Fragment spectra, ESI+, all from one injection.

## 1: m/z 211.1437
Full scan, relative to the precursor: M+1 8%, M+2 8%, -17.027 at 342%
211.1440	100	C11H19N2O2+ precursor
86.0968	42	C5H12N+
146.9612	42
128.9506	25
70.0657	22	C4H8N+
169.0973	12	C8H13N2O2+
98.0605	10	C5H8NO+
169.9772	10
147.9448	9
183.1494	9	C10H19N2O+
194.0806	9
81.0703	7	C6H9+
147.1170	4
170.0807	4
81.0340	4	C5H5O+
109.1017	4	C8H13+
135.1165	3	C10H15+
91.0548	3	C7H7+
83.0496	3	C5H7O+
69.0704	3	C5H9+
107.0857	3	C8H11+
129.9344	3
Result: Ion formula probably C11H19N2O2+. Class: Carboxylic acids and derivatives. (p = 0.83). Eluted at 9.2 min. Energy setting: 30.

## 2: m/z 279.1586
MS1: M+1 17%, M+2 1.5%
149.0232	100	C8H5O3+
57.0706	28	C4H9+
150.0266	4
Result: Tentatively Dibutyl phthalate, CCCCOC(=O)c1ccccc1C(=O)OCCCC or a related isomer (C16H22O4, [M+H]+). Class: Benzene and substituted derivatives. (p = 0.55). Eluted at 9.2 min. Energy setting: 30.
Candidates for C16H22O4 [M+H]+, with the chance of each: Dibutyl phthalate, CCCCOC(=O)c1ccccc1C(=O)OCCCC, p=55%; Diisobutyl phthalate, CC(C)COC(=O)c1ccccc1C(=O)OCC(C)C, p=11%; other, p=34%

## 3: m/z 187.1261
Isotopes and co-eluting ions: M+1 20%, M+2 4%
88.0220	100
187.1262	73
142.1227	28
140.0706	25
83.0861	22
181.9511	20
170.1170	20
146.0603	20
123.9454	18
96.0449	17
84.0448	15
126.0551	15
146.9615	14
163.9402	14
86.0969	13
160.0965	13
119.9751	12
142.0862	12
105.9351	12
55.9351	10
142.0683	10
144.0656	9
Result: Ion formula probably C9H19N2S+. This spectrum alone may not be enough to confirm it. Eluted at 9.2 min. Energy setting: 30.

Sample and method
Organism: Mus musculus
Instrument: Thermo Q Exactive Orbitrap
Method: positive mode
Treatment: sham surgery
Material: kidney
Strain: C57BL/6
Time: day 21 after surgery
Sample: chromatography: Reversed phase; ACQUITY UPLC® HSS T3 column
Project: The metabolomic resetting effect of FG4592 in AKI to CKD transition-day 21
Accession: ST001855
